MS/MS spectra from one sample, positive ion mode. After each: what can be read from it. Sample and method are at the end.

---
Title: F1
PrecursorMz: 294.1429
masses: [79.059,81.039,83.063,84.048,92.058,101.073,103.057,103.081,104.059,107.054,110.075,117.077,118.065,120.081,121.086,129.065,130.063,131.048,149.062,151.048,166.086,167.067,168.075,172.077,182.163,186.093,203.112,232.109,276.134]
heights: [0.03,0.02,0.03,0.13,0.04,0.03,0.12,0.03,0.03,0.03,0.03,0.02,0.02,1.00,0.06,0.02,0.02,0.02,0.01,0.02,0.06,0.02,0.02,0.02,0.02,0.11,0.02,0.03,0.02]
ion: [null,null,null,null,null,null,null,null,null,null,null,null,null,"C8H10N+",null,null,null,null,null,null,"C9H12NO2+",null,null,null,null,null,null,null,null]
Likely formula C14H19N3O4 ([M+H]+, ion C14H20N3O4+). Class: Carboxylic acids and derivatives. Elutes at 2.3 min.
Candidates for C14H19N3O4 [M+H]+, with the chance of each: Gln-Phe, NC(=O)CCC(N)C(=O)NC(Cc1ccccc1)C(=O)O 0.47 | something else 0.53

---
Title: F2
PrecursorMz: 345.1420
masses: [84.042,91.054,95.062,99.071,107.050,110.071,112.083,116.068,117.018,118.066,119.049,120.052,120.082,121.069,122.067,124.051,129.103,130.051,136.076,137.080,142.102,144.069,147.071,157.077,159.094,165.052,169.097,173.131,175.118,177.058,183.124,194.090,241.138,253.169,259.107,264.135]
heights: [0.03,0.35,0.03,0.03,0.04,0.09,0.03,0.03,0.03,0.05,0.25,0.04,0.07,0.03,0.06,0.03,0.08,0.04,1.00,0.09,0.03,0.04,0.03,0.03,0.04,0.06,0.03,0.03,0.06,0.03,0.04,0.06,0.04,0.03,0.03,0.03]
ion: [null,"C7H7+",null,null,"C7H7O+",null,null,null,null,"C8H8N+","C8H7O+",null,"C8H10N+",null,null,null,"C6H13N2O+",null,"C8H10NO+",null,null,null,null,null,null,null,null,null,null,null,null,null,null,null,null,null]
Likely Tyr-Tyr, NC(Cc1ccc(O)cc1)C(=O)NC(Cc1ccc(O)cc1)C(=O)O or a close isomer (C18H20N2O5, [M+H]+). Class: Carboxylic acids and derivatives. Elutes at 2.6 min.
Candidates for C18H20N2O5 [M+H]+, with the chance of each: Tyr-Tyr, NC(Cc1ccc(O)cc1)C(=O)NC(Cc1ccc(O)cc1)C(=O)O 0.78 | NC(Cc1ccc(OC(=O)C(N)Cc2ccc(O)cc2)cc1)C(=O)O 0.03 | NC(Cc1ccc(O)cc1)C(=O)OC(=O)C(N)Cc1ccc(O)cc1 0.03 | something else 0.16

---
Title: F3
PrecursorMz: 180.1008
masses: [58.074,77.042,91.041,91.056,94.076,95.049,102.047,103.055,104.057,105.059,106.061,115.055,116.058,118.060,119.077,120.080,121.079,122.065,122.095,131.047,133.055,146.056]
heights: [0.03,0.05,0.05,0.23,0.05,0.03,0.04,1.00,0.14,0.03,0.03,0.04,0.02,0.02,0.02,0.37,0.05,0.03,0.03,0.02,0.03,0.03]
ion: [null,null,null,null,null,null,null,"C8H7+ loss of C2H7NO2",null,null,null,"C9H7+ loss of CH7NO2",null,null,null,null,null,null,null,null,null,null]
Tentative composition C10H14NO2+. Possibly formed in the source. Elutes at 2.6 min.

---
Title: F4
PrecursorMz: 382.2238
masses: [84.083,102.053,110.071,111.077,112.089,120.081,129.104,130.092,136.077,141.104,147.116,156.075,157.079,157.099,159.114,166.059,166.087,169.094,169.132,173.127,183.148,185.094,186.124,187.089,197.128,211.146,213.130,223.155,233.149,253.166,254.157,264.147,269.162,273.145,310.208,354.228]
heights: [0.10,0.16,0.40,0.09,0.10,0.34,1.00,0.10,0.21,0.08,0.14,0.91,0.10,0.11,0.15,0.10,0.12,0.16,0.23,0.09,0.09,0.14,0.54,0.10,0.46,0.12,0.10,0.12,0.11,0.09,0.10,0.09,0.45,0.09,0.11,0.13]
Low-mass fragments fit 141.104 C7H13N2O+, 136.077 C8H10NO+, 129.104 C6H13N2O+, 120.081 C8H10N+, 110.071 C5H8N3+. Possible markers: 136.077 (tyrosine immonium), 120.081 (phenylalanine immonium), 110.071 (histidine immonium). Elutes at 2.8 min.

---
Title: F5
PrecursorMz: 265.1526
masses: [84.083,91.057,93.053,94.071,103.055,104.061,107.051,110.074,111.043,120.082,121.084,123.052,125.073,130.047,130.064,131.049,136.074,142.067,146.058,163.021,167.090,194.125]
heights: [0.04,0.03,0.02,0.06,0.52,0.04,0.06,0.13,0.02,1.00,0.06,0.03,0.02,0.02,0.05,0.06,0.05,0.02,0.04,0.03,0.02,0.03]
ion: [null,null,null,null,"C8H7+",null,null,null,null,"C8H10N+",null,null,null,null,null,"C9H7O+",null,null,null,null,null,null]
Tentatively Phenylalanylvaline, CC(C)C(NC(=O)C(N)Cc1ccccc1)C(=O)O or a related isomer (C14H20N2O3, [M+H]+). Elutes at 2.9 min.
Candidates for C14H20N2O3 [M+H]+, with the chance of each: Phenylalanylvaline, CC(C)C(NC(=O)C(N)Cc1ccccc1)C(=O)O 0.64 | something else 0.36

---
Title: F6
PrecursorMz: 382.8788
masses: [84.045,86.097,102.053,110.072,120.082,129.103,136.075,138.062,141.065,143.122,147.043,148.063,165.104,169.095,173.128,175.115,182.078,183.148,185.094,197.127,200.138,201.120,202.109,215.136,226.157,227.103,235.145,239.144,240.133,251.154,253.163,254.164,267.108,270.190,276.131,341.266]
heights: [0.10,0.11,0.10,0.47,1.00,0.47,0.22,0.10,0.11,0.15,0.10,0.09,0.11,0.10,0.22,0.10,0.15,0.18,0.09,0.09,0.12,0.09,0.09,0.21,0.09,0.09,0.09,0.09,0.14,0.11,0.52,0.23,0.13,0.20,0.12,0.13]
Low-mass fragments fit 120.082 C8H10N+, 86.097 C5H12N+, 84.045 C4H6NO+. Possible markers: 120.082 (phenylalanine immonium). Elutes at 3.0 min.

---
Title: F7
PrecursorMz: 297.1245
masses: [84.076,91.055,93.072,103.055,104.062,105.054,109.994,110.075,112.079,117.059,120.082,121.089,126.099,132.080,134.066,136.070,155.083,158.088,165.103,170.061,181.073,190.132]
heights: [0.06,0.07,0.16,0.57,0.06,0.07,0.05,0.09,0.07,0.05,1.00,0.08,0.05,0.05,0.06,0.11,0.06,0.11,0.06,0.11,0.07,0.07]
ion: [null,"C7H7+",null,"C8H7+",null,null,null,null,null,null,"C8H10N+",null,null,null,null,null,"C7H11N2O2+",null,"C9H13N2O+","C11H8NO+",null,null]
Likely formula C14H20N2O3S ([M+H]+, ion C14H21N2O3S+). Elutes at 3.1 min.

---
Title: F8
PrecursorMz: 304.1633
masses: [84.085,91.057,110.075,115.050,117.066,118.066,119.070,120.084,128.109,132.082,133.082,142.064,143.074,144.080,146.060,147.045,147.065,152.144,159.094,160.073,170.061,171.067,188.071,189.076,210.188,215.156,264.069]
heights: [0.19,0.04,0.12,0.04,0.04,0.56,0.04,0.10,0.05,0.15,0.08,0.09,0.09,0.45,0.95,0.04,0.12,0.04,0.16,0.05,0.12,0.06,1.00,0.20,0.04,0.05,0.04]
ion: [null,null,null,null,"C4H9N2O2+","C8H8N+",null,null,null,"C9H10N+",null,null,null,"C10H10N+","C9H8NO+","C9H7O2+",null,null,null,null,"C11H8NO+",null,"C11H10NO2+",null,null,"C14H19N2+ loss of C2H3NO3",null]
Tentatively Val-trp, CC(C)C(N)C(=O)NC(Cc1c[nH]c2ccccc12)C(=O)O or a related isomer (C16H21N3O3, [M+H]+). Class: Carboxylic acids and derivatives. Elutes at 3.2 min.
Candidates for C16H21N3O3 [M+H]+, with the chance of each: Val-trp, CC(C)C(N)C(=O)NC(Cc1c[nH]c2ccccc12)C(=O)O 0.60 | 2-(2-aminopentanoylamino)-3-(1H-indol-3-yl)propanoic acid, CCCC(N)C(=O)NC(Cc1c[nH]c2ccccc12)C(=O)O 0.07 | tryptophylvaline, CC(C)C(NC(=O)C(N)Cc1c[nH]c2ccccc12)C(=O)O 0.04 | something else 0.29

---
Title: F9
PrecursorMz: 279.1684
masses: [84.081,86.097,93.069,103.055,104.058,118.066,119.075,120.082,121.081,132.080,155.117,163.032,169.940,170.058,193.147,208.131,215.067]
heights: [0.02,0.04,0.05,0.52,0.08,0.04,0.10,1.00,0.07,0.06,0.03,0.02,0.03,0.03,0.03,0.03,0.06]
ion: [null,null,"C7H9+","C8H7+",null,"C8H8N+",null,"C8H10N+",null,"C9H10N+",null,null,null,null,null,null,null]
Tentatively 2-[[(2S)-2-amino-3-phenylpropanoyl]amino]hexanoic acid, CCCCC(NC(=O)C(N)Cc1ccccc1)C(=O)O or a related isomer (C15H22N2O3, [M+H]+). Class: Carboxylic acids and derivatives. Elutes at 3.2 min.

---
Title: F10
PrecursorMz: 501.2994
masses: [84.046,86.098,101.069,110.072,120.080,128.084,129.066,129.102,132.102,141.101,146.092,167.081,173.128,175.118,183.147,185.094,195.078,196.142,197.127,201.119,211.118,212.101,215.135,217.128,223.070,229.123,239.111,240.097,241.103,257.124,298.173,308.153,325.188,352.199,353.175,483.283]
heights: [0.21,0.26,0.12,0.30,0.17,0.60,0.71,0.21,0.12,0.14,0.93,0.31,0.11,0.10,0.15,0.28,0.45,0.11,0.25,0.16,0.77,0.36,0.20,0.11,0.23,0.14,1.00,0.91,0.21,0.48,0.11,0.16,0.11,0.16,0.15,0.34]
ion: [null,null,null,"C5H8N3+","C8H10N+",null,"C5H9N2O2+","C6H13N2O+","C6H14NO2+",null,null,"C8H11N2O2+","C8H17N2O2+",null,null,"C11H11N3+•","C9H11N2O3+","C5H18N5O3+","C8H15N5O+•",null,"C8H19O6+",null,null,null,null,"C15H17O2+",null,null,null,"C10H17N4O4+","C9H24N5O6+","C19H20N2O2+•","C15H25N4O4+","C16H26N5O4+","C20H23N3O3+•",null]
Likely formula C22H40N6O7 ([M+H]+, ion C22H41N6O7+). Class: Polypeptides. Elutes at 3.3 min.

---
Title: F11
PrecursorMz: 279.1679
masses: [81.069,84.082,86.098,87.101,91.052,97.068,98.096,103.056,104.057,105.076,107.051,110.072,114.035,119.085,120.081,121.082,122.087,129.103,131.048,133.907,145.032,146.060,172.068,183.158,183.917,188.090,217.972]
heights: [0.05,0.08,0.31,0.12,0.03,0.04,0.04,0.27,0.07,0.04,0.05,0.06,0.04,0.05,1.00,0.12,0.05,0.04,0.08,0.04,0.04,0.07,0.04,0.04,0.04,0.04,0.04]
ion: [null,null,null,null,null,null,"C6H12N+","C8H7+",null,null,null,null,null,"C9H11+","C8H10N+",null,null,null,null,null,null,"C9H8NO+",null,null,null,null,null]
Likely H-Leu-Phe-OH, CC(C)CC(N)C(=O)NC(Cc1ccccc1)C(=O)O or a close isomer (C15H22N2O3, [M+H]+). Class: Carboxylic acids and derivatives. Elutes at 3.3 min.
Candidates for C15H22N2O3 [M+H]+, with the chance of each: H-Leu-Phe-OH, CC(C)CC(N)C(=O)NC(Cc1ccccc1)C(=O)O 0.17 | H-Ile-Phe, CCC(C)C(N)C(=O)NC(Cc1ccccc1)C(=O)O 0.10 | something else 0.73

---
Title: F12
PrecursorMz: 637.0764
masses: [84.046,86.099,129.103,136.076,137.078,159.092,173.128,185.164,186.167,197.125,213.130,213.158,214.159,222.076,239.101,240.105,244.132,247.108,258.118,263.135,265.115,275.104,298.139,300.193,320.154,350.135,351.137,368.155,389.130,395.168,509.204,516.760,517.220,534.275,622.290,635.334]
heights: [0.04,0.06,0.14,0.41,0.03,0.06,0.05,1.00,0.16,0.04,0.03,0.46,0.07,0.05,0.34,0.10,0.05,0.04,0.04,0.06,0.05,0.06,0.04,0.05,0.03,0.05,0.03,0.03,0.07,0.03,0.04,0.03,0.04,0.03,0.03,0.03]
Low-mass fragments fit 159.092 C10H11N2+, 129.103 C6H13N2O+. Elutes at 3.4 min.

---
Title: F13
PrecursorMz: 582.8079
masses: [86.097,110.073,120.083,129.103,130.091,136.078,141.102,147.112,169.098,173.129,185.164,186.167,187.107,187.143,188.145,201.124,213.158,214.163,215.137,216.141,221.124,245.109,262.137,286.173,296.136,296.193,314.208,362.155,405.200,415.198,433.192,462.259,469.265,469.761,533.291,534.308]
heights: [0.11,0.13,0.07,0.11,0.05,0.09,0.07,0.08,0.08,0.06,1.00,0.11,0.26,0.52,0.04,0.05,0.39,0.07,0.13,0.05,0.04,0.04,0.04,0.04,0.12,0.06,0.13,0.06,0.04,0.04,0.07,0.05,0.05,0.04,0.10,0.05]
Low-mass fragments fit 147.112 C6H15N2O2+, 129.103 C6H13N2O+, 86.097 C5H12N+. Elutes at 3.4 min.

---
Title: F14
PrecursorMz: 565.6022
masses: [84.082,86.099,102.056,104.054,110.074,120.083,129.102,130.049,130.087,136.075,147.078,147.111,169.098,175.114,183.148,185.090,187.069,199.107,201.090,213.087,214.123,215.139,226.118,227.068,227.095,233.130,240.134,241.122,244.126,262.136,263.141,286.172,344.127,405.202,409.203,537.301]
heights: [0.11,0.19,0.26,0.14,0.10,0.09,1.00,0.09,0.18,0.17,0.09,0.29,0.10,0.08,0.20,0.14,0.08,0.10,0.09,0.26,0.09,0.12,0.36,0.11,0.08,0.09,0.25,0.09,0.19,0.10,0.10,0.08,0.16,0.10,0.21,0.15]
Low-mass fragments fit 130.087 C6H12NO2+, 102.056 C4H8NO2+, 84.082 C5H10N+. Elutes at 3.5 min.

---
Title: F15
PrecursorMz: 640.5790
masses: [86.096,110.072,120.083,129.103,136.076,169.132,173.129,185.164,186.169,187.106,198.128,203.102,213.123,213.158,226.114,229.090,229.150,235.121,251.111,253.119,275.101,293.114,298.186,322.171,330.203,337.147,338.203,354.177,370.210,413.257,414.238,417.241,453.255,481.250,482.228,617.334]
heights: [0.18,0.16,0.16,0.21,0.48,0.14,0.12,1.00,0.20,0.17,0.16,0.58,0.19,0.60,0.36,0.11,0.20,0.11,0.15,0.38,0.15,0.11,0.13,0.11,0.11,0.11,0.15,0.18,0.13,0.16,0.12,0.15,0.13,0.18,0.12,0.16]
Low-mass fragments fit 136.076 C8H10NO+, 86.096 C5H12N+. Possible markers: 136.076 (tyrosine immonium), 86.096 (leucine or isoleucine immonium). Elutes at 3.5 min.

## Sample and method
Source: Mus musculus
Instrument: maXis 4G
Treatment: vehicle
Material: stomach
Extract: methanol-water (7:3)
Data set: Bile acids gavage experiment
Repository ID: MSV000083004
